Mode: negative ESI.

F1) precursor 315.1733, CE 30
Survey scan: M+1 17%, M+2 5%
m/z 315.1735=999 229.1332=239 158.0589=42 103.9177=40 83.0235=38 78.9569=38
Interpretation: Ranked ion formulas (unconfirmed): C15H27N2O3S-, score 0.10. Retention 9.1 min.

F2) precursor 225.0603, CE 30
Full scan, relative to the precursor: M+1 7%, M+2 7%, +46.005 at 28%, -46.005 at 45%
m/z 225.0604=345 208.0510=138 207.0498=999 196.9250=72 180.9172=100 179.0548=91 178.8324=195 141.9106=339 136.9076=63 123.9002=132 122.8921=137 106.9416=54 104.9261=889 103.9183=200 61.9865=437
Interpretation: Reads as inorganic or metal-containing ion. This scan alone may not settle the call. Retention 9.2 min.

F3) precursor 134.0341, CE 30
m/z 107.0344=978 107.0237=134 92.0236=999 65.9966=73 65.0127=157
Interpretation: Losses from the precursor: C2H2O to 92.0236. The spectrum may be mixed. Retention 9.2 min.

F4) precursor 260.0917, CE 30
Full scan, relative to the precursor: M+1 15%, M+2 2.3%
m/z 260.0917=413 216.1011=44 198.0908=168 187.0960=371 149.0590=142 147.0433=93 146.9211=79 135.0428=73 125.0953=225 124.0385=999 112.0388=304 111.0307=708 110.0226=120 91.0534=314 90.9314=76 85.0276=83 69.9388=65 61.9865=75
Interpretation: Tentative composition C14H14NO4-. Some main peaks are unassigned, so the spectrum may be mixed. Retention 9.2 min.

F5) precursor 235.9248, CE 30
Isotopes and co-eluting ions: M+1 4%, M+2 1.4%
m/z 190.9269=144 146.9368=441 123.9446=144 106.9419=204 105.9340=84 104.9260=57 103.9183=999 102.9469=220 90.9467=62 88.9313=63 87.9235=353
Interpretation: Reads as inorganic or metal-containing ion. Retention 9.2 min.

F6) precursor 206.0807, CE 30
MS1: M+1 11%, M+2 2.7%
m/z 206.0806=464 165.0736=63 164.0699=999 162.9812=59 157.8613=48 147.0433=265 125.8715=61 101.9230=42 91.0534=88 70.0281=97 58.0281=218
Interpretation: Composition C11H12NO3-; not identified further. Class: Carboxylic acids and derivatives. This scan alone may not settle the call. Retention 9.2 min.
Peak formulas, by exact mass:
- 206.0806 = C11H12NO3- precursor
- 164.0699 = C9H10NO2- (loss of C2H2O)
- 147.0433 = C9H7O2- (loss of C2H5NO)

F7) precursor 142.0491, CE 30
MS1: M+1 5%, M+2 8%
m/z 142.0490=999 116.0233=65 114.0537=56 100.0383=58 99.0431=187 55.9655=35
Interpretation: Losses from the precursor: CO to 114.0537, C2H2O to 100.0383, HNCO to 99.0431. Retention 9.2 min.

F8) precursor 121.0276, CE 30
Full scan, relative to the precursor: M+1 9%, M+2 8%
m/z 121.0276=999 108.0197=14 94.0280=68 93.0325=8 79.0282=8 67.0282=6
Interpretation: Losses from the precursor: CO to 93.0325. Retention 9.2 min.

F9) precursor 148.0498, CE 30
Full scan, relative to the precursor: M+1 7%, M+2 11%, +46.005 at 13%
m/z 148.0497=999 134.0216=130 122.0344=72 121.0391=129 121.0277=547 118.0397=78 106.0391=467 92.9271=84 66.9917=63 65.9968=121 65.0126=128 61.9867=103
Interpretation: Losses from the precursor: HCN to 121.0391, CH2O to 118.0397, C2H2O to 106.0391. Retention 9.3 min.

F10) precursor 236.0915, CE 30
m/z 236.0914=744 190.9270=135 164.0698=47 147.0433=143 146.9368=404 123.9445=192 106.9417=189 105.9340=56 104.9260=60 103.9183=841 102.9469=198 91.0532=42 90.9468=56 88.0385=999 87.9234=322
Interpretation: Tentative composition C12H14NO4-. Some main peaks are unassigned, so the spectrum may be mixed. The spectrum may be mixed. Retention 9.3 min.

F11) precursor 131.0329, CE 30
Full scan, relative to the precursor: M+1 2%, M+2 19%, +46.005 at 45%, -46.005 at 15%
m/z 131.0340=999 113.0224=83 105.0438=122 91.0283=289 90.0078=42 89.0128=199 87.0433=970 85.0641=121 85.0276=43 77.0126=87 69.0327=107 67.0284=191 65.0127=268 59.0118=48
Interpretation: Composition C5H7O4-; not identified further. Retention 9.3 min.

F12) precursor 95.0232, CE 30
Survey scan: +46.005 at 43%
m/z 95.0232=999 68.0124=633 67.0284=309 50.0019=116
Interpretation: Losses from the precursor: HCN to 68.0124, CO to 67.0284, CH3NO to 50.0019. Retention 9.3 min.

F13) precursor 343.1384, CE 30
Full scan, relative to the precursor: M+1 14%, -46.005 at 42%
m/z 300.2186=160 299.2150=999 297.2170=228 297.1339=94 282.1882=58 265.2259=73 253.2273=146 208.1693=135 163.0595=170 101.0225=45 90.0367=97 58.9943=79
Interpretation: Composition C16H23O8-; not identified further. Some main peaks are unassigned, so the spectrum may be mixed. Retention 9.4 min.

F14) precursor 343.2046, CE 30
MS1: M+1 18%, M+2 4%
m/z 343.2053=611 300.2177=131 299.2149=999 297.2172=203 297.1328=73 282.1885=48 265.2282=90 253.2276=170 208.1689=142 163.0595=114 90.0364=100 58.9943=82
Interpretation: Likely formula C17H32N2O3S ([M-H]-, ion C17H31N2O3S-). Retention 9.4 min.
Peak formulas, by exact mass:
- 343.2053 = C17H31N2O3S- precursor
- 299.2149 = C16H31N2OS- (loss of CO2)
- 297.2172 = C16H29N2O3- (loss of CH2S)
- 282.1885 = C16H28NOS- (loss of CH3NO2)
- 253.2276 = C15H29N2O- (loss of C2H2O2S)
- 208.1689 = C13H22NO- (loss of C4H9NO2S)

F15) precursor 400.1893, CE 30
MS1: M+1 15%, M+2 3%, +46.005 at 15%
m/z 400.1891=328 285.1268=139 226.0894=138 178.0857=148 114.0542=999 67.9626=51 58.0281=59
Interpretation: Likely formula C18H31N3O5S ([M-H]-, ion C18H30N3O5S-). Retention 9.4 min.

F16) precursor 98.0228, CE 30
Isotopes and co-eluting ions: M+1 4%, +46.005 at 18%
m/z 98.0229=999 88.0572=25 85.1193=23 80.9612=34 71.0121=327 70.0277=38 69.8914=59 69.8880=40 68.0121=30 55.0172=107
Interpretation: Losses from the precursor: HCN to 71.0121, CO to 70.0277, HNCO to 55.0172. Retention 9.4 min.

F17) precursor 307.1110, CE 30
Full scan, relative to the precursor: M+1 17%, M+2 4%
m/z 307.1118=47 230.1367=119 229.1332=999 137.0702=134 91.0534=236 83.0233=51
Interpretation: Likely benzylpenilloic acid, CC1(C)SC(CNC(=O)Cc2ccccc2)NC1C(=O)O (C15H20N2O3S, [M-H]-). This scan alone may not settle the call. Retention 9.4 min.
Possible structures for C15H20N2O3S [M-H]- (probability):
- benzylpenilloic acid, CC1(C)SC(CNC(=O)Cc2ccccc2)NC1C(=O)O: 73%
- not listed: 27%
Peak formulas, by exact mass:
- 307.1118 = C15H19N2O3S- precursor
- 229.1332 = C14H17N2O- (loss of CH2O2S)
- 137.0702 = C7H9N2O- (loss of C8H10O2S)

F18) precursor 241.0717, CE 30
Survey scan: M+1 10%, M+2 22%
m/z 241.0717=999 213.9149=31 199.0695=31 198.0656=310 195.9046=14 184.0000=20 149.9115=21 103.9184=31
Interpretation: Tentatively lumichrome, Cc1cc2nc3[nH]c(=O)[nH]c(=O)c3nc2cc1C (C12H10N4O2, [M-H]-). Retention 9.4 min.
Possible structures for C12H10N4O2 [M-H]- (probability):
- lumichrome, Cc1cc2nc3[nH]c(=O)[nH]c(=O)c3nc2cc1C: 60%
- not listed: 40%
Peak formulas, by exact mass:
- 241.0717 = C12H9N4O2- precursor
- 198.0656 = C11H8N3O- (loss of HNCO)

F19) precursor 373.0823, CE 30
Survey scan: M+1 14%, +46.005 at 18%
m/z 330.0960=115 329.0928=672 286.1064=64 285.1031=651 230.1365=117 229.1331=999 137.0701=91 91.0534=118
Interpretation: Tentatively Benzylpenicilloic acid, CC1(C)SC(C(NC(=O)Cc2ccccc2)C(=O)O)NC1C(=O)O (C16H20N2O5S, [M+Na-2H]-). Class: Carboxylic acids and derivatives. This ion alone may not settle the call. Retention 9.5 min.
Peak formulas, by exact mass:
- 329.0928 = C15H18N2NaO3S- (loss of CO2)
- 285.1031 = C14H18N2NaOS- (loss of C2O4)
- 229.1331 = C14H17N2O- (loss of C2HNaO4S)

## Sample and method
Source: Homo sapiens
Preparation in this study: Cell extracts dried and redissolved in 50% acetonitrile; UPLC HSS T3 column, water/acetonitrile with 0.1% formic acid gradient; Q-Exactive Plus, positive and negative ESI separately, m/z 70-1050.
Sample metadata: treatment: nicotinamide 10 mM for 6 h, then pyruvate deprivation; time: 72 h pyruvate deprivation; material: colorectal cancer cells; strain: RKO; method: negative mode, HSS T3 reversed phase; genotype: SIRT3 knockdown (shSIRT3)
Data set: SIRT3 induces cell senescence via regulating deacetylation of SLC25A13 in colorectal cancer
